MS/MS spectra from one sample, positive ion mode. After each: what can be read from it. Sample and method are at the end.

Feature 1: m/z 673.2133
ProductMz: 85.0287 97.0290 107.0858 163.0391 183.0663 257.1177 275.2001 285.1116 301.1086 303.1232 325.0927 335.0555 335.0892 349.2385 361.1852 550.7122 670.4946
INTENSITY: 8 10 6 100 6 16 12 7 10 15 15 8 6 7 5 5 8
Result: Best ion formula, uncertain: C33H37O15+. (p = 0.81). Retention 394 s.
Peak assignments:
335.0555: C19H11O6+
325.0927: C15H17O8+
303.1232: C17H19O5+
301.1086: C17H17O5+
257.1177: C16H17O3+
183.0663: C9H11O4+
163.0391: C9H7O3+
107.0858: C8H11+
97.0290: C5H5O2+
85.0287: C4H5O2+

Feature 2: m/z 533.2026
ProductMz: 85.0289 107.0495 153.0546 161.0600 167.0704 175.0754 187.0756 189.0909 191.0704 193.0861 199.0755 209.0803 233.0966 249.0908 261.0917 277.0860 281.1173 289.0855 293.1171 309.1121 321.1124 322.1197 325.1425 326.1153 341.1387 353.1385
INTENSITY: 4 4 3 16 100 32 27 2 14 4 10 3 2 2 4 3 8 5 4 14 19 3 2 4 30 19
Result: [M+H-H2O]+ of C27H34O12; a weak lead is COc1cc(C2Oc3c(OC)cc(C=CCO)cc3C2COC2OC(CO)C(O)C(O)C2O)cc(OC)c1O or something close to it. (p = 0.52). Retention 394 s.
Peak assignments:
353.1385: C21H21O5+ (loss of C6H12O6)
341.1387: C20H21O5+ (loss of C7H12O6)
321.1124: C20H17O4+
309.1121: C19H17O4+
281.1173: C18H17O3+
199.0755: C13H11O2+
191.0704: C11H11O3+
187.0756: C12H11O2+
175.0754: C11H11O2+
167.0704: C9H11O3+
161.0600: C10H9O2+
107.0495: C7H7O+

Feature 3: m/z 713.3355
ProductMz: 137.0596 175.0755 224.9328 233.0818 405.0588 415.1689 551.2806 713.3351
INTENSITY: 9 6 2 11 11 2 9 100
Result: Best ion formula, uncertain: C33H54NaO15+. This ion alone may not settle the call. (p = 0.77). Retention 394 s.
Peak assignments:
713.3351: C33H54NaO15+ (precursor)
233.0818: C13H13O4+
175.0755: C11H11O2+
137.0596: C8H9O2+

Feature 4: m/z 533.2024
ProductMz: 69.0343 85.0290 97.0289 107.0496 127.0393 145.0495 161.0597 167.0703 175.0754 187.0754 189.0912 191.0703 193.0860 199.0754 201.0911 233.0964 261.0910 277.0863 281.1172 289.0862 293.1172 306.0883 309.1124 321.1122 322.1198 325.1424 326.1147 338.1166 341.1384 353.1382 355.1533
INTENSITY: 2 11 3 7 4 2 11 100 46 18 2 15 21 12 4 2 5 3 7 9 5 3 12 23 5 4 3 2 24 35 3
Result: [M+H-H2O]+ of C27H34O12; a weak lead is COc1cc(C2Oc3c(OC)cc(C=CCO)cc3C2COC2OC(CO)C(O)C(O)C2O)cc(OC)c1O or something close to it. (p = 0.52). Retention 395 s.
Peak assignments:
353.1382: C21H21O5+ (loss of C6H12O6)
341.1384: C20H21O5+ (loss of C7H12O6)
321.1122: C20H17O4+
309.1124: C19H17O4+
293.1172: C19H17O3+
289.0862: C19H13O3+
281.1172: C18H17O3+
261.0910: C18H13O2+
201.0911: C13H13O2+
199.0754: C13H11O2+
193.0860: C11H13O3+
191.0703: C11H11O3+
187.0754: C12H11O2+
175.0754: C11H11O2+
167.0703: C9H11O3+
161.0597: C10H9O2+
127.0393: C6H7O3+
107.0496: C7H7O+
85.0290: C4H5O2+

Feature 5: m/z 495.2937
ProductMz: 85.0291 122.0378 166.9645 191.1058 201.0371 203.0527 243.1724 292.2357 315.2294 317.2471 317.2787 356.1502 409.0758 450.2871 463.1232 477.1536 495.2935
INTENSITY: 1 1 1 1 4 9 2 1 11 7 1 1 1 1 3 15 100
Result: Best ion formula, uncertain: C25H44NaO8+. (p = 0.81). Retention 399 s.
Peak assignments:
495.2935: C25H44NaO8+ (precursor)
317.2471: C19H34NaO2+ (loss of C6H10O6)
315.2294: C19H32NaO2+ (loss of C6H12O6)
243.1724: C15H24NaO+
203.0527: C6H12NaO6+
201.0371: C6H10NaO6+
191.1058: C10H16NaO2+
85.0291: C4H5O2+

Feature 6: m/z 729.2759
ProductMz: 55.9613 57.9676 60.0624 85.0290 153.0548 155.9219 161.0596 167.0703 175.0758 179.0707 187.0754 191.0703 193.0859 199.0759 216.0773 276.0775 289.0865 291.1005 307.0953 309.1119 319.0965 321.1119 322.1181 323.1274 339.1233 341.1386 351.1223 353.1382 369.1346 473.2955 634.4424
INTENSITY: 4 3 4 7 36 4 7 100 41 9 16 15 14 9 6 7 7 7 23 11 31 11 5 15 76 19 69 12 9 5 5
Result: C37H45O15+; most likely C37H44O15 as [M+H]+. No structure assigned. (p = 0.71). Retention 401 s.
Peak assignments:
369.1346: C21H21O6+
353.1382: C21H21O5+
341.1386: C20H21O5+
339.1233: C20H19O5+
321.1119: C20H17O4+
319.0965: C20H15O4+
309.1119: C19H17O4+
289.0865: C19H13O3+
199.0759: C13H11O2+
193.0859: C11H13O3+
191.0703: C11H11O3+
187.0754: C12H11O2+
179.0707: C10H11O3+
175.0758: C11H11O2+
167.0703: C9H11O3+
161.0596: C10H9O2+
153.0548: C8H9O3+
85.0290: C4H5O2+

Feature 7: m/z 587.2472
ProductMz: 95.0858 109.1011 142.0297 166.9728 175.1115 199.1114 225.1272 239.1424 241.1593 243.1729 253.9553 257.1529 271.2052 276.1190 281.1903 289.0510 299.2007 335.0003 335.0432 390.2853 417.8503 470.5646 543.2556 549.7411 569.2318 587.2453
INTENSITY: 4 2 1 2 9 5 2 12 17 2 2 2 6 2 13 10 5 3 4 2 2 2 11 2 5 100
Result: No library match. No confident formula. Low-mass fragments fit 109.1011 C8H13+, 95.0858 C7H11+. Retention 407 s.

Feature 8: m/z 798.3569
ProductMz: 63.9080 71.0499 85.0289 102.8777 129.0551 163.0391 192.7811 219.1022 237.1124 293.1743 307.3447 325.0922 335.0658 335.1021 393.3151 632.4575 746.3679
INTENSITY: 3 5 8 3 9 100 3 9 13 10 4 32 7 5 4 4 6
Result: C38H56NO17+; most likely C38H52O17 as [M+NH4]+. No structure assigned. (p = 0.72). Retention 407 s.
Peak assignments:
325.0922: C15H17O8+
237.1124: C13H17O4+
219.1022: C13H15O3+
163.0391: C9H7O3+
129.0551: C6H9O3+
85.0289: C4H5O2+
71.0499: C4H7O+

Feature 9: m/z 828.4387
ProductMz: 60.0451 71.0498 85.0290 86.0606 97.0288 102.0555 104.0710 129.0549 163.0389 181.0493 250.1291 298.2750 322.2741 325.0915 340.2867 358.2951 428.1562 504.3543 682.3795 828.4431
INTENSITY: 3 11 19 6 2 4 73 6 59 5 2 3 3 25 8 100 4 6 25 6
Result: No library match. No confident formula. Low-mass fragments fit 129.0549 C6H9O3+, 104.0710 C4H10NO2+, 86.0606 C4H8NO+, 85.0290 C4H5O2+, 71.0498 C4H7O+. Retention 412 s.

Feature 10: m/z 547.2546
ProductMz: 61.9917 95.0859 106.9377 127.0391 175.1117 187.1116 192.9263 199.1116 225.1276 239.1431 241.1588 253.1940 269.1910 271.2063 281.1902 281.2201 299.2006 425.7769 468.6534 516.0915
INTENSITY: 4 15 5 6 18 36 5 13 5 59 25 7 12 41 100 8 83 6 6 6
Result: Best ion formula, uncertain: C29H39O10+. (p = 0.81). Retention 418 s.
Peak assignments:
299.2006: C20H27O2+
281.1902: C20H25O+
271.2063: C19H27O+
269.1910: C19H25O+
241.1588: C17H21O+
239.1431: C17H19O+
225.1276: C16H17O+
199.1116: C14H15O+
187.1116: C13H15O+
175.1117: C12H15O+
127.0391: C6H7O3+
95.0859: C7H11+

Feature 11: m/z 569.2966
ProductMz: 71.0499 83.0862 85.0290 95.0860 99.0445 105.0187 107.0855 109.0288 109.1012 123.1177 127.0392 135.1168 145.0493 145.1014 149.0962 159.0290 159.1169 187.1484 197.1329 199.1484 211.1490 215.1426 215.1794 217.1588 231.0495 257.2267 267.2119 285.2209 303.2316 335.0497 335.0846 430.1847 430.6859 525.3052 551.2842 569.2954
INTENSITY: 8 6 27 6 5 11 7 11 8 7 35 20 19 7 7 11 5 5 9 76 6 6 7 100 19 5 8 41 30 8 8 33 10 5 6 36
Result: C29H45O11+; most likely C29H44O11 as [M+H]+. No structure assigned. (p = 0.88). Retention 424 s.
Peak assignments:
569.2954: C29H45O11+ (precursor)
430.1847: C20H30O10+•
303.2316: C20H31O2+
267.2119: C20H27+
257.2267: C19H29+
217.1588: C15H21O+
215.1794: C16H23+
211.1490: C16H19+
199.1484: C15H19+
197.1329: C15H17+
187.1484: C14H19+
159.1169: C12H15+
159.0290: C6H7O5+
149.0962: C10H13O+
145.1014: C11H13+
145.0493: C6H9O4+
135.1168: C10H15+
127.0392: C6H7O3+
123.1177: C9H15+
109.1012: C8H13+
109.0288: C6H5O2+
107.0855: C8H11+
105.0187: C3H5O4+
99.0445: C5H7O2+
95.0860: C7H11+
85.0290: C4H5O2+
83.0862: C6H11+
71.0499: C4H7O+

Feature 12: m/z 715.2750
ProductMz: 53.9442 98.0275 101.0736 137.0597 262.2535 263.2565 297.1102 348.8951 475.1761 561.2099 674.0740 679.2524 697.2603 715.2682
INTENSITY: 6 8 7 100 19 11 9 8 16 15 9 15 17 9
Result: Best ion formula, uncertain: C40H43O12+. (p = 0.73). Retention 432 s.
Peak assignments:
475.1761: C28H27O7+
137.0597: C8H9O2+
Ranked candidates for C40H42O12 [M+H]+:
Lappaol F, COc1cc(C2Oc3c(OC)cc(CC4COC(=O)C4Cc4cc(OC)c5c(c4)C(CO)C(c4ccc(O)c(OC)c4)O5)cc3C2CO)ccc1O, p=26%
none of these, p=74%

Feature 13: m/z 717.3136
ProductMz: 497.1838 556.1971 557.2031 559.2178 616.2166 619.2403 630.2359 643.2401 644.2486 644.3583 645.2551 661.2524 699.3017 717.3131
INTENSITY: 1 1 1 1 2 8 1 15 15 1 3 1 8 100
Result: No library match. Ranked ion formulas (unconfirmed): C37H49O14+ (93% of fragment height). Top candidate: [M+H]+ of C37H48O14. If C37H49O14+: assigned ions: 699.3017 C37H47O13+, 661.2524 C33H41O14+, 645.2551 C33H41O13+, 643.2401 C33H39O13+, 619.2403 C31H39O13+, 559.2178 C29H35O11+, 557.2031 C29H33O11+, 497.1838 C27H29O9+. Retention 435 s.

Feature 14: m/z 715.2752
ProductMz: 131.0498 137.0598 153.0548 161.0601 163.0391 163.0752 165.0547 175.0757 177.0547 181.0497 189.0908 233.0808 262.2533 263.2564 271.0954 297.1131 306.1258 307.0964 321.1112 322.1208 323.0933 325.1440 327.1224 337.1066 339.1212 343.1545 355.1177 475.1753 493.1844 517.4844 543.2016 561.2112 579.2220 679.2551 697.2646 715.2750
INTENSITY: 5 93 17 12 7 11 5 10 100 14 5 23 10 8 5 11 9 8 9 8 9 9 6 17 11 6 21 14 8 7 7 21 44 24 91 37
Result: C40H43O12+; most likely C40H42O12 as [M+H]+. No structure assigned. (p = 0.87). Retention 436 s.
Peak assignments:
715.2750: C40H43O12+ (precursor)
697.2646: C40H41O11+ (loss of H2O)
679.2551: C40H39O10+ (loss of 2 H2O)
579.2220: C32H35O10+ (loss of C8H8O2)
543.2016: C32H31O8+ (loss of C8H12O4)
475.1753: C28H27O7+
355.1177: C20H19O6+
343.1545: C20H23O5+
327.1224: C19H19O5+
325.1440: C20H21O4+
323.0933: C19H15O5+
307.0964: C19H15O4+
297.1131: C18H17O4+
233.0808: C13H13O4+
189.0908: C12H13O2+
181.0497: C9H9O4+
177.0547: C10H9O3+
175.0757: C11H11O2+
165.0547: C9H9O3+
163.0752: C10H11O2+
163.0391: C9H7O3+
161.0601: C10H9O2+
153.0548: C8H9O3+
137.0598: C8H9O2+
131.0498: C9H7O+

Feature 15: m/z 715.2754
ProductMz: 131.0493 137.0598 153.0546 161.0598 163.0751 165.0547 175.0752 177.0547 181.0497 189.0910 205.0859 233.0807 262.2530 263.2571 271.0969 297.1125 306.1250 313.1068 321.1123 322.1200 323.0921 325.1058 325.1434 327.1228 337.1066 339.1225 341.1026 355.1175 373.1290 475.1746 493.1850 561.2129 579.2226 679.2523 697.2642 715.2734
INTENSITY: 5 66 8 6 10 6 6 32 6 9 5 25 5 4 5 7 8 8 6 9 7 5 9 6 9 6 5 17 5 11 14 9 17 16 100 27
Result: C40H43O12+; most likely C40H42O12 as [M+H]+. No structure assigned. (p = 0.87). Retention 437 s.
Peak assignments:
715.2734: C40H43O12+ (precursor)
697.2642: C40H41O11+ (loss of H2O)
579.2226: C32H35O10+ (loss of C8H8O2)
561.2129: C32H33O9+ (loss of C8H10O3)
373.1290: C20H21O7+
355.1175: C20H19O6+
341.1026: C19H17O6+
339.1225: C20H19O5+
327.1228: C19H19O5+
325.1434: C20H21O4+
323.0921: C19H15O5+
321.1123: C20H17O4+
297.1125: C18H17O4+
271.0969: C16H15O4+
233.0807: C13H13O4+
205.0859: C12H13O3+
189.0910: C12H13O2+
181.0497: C9H9O4+
177.0547: C10H9O3+
175.0752: C11H11O2+
165.0547: C9H9O3+
163.0751: C10H11O2+
161.0598: C10H9O2+
153.0546: C8H9O3+
137.0598: C8H9O2+
131.0493: C9H7O+

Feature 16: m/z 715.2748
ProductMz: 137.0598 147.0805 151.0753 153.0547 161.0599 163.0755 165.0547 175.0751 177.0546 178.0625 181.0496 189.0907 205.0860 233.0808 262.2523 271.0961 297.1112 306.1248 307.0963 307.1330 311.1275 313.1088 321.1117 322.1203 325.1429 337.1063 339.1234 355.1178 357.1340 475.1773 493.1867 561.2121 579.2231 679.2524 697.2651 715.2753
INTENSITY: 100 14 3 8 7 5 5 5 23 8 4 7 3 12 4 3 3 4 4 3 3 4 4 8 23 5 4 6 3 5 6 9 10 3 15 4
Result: C40H43O12+; most likely C40H42O12 as [M+H]+. No structure assigned. (p = 0.89). Retention 438 s.
Peak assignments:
715.2753: C40H43O12+ (precursor)
697.2651: C40H41O11+ (loss of H2O)
579.2231: C32H35O10+ (loss of C8H8O2)
561.2121: C32H33O9+ (loss of C8H10O3)
493.1867: C28H29O8+
475.1773: C28H27O7+
355.1178: C20H19O6+
339.1234: C20H19O5+
307.0963: C19H15O4+
233.0808: C13H13O4+
189.0907: C12H13O2+
177.0546: C10H9O3+
175.0751: C11H11O2+
165.0547: C9H9O3+
163.0755: C10H11O2+
161.0599: C10H9O2+
153.0547: C8H9O3+
147.0805: C10H11O+
137.0598: C8H9O2+

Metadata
Organism or sample type: Forsythia
Mass spectrometer: Orbitrap Fusion
Run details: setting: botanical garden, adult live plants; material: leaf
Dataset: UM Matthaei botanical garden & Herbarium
